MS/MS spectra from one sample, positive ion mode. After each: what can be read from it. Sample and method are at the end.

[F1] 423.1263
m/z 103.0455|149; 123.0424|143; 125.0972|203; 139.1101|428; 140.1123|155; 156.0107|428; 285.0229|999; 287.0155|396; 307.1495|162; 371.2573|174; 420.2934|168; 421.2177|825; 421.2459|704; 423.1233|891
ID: Formula: undetermined. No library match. RT 4.2 min.

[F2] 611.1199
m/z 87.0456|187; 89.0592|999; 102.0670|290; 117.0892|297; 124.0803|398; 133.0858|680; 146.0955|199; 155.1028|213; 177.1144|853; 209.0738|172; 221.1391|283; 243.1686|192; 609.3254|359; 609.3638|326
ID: Fragments with one fitting formula: 146.0955 C10H12N+, 133.0858 C6H13O3+, 89.0592 C4H9O2+. Formula: undetermined. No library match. RT 4.0 min.

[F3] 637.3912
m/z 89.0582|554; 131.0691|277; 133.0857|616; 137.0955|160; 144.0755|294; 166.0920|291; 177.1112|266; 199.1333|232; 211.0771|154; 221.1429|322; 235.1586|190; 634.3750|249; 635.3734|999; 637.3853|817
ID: Fragments with one fitting formula: 137.0955 C9H13O+, 133.0857 C6H13O3+. Formula: undetermined. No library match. RT 4.1 min.
